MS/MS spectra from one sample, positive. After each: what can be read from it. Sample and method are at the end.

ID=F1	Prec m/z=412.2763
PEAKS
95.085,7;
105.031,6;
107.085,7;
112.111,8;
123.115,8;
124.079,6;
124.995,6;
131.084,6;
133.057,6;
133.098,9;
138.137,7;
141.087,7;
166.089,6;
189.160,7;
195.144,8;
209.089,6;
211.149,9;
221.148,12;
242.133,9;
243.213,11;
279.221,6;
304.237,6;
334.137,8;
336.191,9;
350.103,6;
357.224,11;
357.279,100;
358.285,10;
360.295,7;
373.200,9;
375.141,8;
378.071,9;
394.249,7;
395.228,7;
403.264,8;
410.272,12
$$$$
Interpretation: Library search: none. No confident formula. Low-mass fragments fit 112.111 C7H14N+, 107.085 C8H11+, 95.085 C7H11+. Retention 316 s.

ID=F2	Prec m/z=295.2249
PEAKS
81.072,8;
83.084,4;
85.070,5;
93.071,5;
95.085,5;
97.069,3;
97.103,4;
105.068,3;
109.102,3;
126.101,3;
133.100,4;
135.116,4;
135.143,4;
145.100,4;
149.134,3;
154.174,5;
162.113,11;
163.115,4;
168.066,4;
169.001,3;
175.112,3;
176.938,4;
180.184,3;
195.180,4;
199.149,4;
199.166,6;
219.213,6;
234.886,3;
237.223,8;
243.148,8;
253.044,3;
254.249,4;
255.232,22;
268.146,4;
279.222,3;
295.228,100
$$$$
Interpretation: Ion formula probably C18H31O3+. This scan alone may not settle the call. Retention 340 s.

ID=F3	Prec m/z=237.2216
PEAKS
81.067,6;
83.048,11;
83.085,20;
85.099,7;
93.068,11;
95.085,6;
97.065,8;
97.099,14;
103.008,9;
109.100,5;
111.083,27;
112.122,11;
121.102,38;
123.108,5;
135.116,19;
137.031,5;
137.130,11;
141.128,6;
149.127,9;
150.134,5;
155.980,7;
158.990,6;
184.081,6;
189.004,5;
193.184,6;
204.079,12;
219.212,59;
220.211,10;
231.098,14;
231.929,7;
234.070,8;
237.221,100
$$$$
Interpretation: Composition C16H29O+; not identified further. Retention 341 s.

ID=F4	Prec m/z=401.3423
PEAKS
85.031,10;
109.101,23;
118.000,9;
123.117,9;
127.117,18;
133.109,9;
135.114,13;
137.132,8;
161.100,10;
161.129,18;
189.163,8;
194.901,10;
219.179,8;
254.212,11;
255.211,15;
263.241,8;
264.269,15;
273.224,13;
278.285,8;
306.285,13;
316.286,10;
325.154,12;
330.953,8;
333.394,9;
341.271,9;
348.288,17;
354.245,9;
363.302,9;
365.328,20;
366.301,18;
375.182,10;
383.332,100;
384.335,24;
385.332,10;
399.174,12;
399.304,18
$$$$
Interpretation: Likely formula C27H44O2 ([M+H]+, ion C27H45O2+). Some main peaks are unassigned, so the spectrum may be mixed. Retention 318 s.

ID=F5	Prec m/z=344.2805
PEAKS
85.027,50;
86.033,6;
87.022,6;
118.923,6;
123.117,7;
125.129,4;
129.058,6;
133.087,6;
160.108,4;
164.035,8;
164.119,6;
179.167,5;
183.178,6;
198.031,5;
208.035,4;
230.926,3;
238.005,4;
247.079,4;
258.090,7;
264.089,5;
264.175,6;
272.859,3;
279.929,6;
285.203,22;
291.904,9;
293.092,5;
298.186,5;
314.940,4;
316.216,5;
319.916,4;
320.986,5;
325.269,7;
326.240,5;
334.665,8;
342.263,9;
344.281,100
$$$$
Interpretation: Composition C19H38NO4+; not identified further. Retention 297 s.

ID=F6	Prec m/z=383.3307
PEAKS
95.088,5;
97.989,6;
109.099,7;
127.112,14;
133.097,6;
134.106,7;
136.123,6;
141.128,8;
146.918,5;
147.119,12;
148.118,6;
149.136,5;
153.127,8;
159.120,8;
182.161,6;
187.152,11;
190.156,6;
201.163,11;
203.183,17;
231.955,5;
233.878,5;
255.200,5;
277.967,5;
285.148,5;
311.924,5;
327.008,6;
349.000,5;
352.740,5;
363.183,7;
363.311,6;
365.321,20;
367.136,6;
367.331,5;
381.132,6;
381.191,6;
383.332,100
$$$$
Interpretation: Ion formula probably C27H43O+. Retention 318 s.

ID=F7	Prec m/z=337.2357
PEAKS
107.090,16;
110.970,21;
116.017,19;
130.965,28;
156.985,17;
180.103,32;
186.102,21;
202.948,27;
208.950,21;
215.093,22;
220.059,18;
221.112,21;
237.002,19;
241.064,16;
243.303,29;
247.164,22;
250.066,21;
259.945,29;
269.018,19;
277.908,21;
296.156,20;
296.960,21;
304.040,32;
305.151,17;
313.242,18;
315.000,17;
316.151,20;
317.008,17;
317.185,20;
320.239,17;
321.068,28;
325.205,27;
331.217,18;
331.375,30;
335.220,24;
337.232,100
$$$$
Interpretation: Ion formula probably C20H33O4+. This scan alone may not settle the call. Retention 293 s.

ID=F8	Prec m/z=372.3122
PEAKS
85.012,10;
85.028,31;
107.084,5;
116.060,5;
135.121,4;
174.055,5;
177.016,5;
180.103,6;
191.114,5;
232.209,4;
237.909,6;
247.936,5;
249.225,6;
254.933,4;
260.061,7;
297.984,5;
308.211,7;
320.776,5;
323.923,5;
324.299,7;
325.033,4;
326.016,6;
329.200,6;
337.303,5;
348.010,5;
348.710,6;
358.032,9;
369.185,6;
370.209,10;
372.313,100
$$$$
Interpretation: Composition C21H42NO4+; not identified further. This scan alone may not settle the call. Retention 335 s.

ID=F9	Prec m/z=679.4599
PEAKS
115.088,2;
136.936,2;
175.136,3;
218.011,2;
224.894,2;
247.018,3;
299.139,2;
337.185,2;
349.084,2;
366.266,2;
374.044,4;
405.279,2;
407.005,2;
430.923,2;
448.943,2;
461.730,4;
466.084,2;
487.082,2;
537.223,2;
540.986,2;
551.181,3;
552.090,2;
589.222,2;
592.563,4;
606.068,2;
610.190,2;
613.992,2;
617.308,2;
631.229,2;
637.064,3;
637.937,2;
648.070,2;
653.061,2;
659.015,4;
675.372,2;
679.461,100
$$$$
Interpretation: Ion formula probably C33H68NaO12+. This ion alone may not settle the call. Retention 309 s.

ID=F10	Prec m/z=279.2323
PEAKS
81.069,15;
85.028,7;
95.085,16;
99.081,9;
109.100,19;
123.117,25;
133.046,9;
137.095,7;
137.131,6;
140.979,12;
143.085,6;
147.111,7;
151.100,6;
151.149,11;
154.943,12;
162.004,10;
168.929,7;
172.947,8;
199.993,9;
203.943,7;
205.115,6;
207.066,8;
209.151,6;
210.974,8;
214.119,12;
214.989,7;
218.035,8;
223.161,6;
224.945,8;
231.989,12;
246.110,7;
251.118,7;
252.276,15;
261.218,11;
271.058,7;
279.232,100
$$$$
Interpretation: Composition C18H31O2+; not identified further. Retention 339 s.

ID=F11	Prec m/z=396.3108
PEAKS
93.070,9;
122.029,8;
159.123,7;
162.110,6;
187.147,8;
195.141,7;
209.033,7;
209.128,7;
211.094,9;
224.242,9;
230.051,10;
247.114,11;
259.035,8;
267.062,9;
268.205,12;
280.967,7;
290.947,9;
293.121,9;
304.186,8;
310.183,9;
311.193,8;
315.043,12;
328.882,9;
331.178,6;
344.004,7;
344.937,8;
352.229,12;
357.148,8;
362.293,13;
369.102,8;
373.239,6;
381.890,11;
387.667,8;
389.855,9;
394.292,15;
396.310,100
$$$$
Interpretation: Ion formula probably C23H42NO4+. This scan alone may not settle the call. Retention 327 s.

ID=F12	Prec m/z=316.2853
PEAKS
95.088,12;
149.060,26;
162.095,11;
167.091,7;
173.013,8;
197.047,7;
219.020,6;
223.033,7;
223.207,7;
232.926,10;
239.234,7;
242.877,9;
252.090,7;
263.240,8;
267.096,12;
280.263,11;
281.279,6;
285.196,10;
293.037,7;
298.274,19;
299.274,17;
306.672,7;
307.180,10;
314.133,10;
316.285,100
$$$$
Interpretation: Composition C18H38NO3+; not identified further. Retention 297 s.

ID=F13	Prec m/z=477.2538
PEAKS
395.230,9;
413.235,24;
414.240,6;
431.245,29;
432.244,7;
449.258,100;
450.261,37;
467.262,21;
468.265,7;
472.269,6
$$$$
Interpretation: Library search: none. No confident formula. Neutral losses: CO to 449.258, CH2O2 to 431.245, CH2O2 + H2O to 413.235. Retention 312 s.

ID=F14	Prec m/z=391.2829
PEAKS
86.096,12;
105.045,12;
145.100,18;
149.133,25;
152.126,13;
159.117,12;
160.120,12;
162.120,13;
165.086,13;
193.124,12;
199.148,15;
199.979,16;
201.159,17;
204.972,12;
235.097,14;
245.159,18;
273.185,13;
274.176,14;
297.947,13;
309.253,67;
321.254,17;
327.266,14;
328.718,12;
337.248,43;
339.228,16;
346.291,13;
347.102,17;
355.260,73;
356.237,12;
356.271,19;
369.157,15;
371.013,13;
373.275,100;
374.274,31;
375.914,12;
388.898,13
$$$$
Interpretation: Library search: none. No confident formula. Neutral losses: 2 H2O to 355.260, CH2O2 + H2O to 327.266. Low-mass fragments fit 159.117 C12H15+, 149.133 C11H17+, 105.045 C6H5N2+, 86.096 C5H12N+. Retention 298 s.

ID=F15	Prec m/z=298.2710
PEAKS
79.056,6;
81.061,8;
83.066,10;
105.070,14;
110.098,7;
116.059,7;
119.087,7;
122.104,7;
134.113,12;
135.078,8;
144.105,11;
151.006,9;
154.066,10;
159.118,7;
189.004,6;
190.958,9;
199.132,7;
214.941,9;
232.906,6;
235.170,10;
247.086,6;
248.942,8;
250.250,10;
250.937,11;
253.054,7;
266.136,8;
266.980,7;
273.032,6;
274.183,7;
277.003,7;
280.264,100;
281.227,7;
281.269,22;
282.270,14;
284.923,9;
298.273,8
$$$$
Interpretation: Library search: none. No confident formula. Retention 305 s.

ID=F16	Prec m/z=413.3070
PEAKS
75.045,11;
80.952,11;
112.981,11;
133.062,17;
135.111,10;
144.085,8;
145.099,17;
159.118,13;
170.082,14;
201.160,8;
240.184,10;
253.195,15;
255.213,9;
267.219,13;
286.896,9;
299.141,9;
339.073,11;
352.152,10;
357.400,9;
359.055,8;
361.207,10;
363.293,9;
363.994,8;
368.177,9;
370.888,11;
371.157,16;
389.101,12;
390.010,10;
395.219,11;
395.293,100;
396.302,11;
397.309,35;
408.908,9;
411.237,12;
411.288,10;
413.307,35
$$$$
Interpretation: Ion formula probably C27H41O3+. Retention 321 s.

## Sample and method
Organism or sample type: Homo sapiens
MS platform: impact
Sample: extract: ethanol-water (9:1); clinical group: healthy; method: C18 reverse phase, ESI positive, Maxis Impact HD; time: day 24; material: feces
Data set: Malawi Legume Study
Tags: Stool, metabolomics
MassIVE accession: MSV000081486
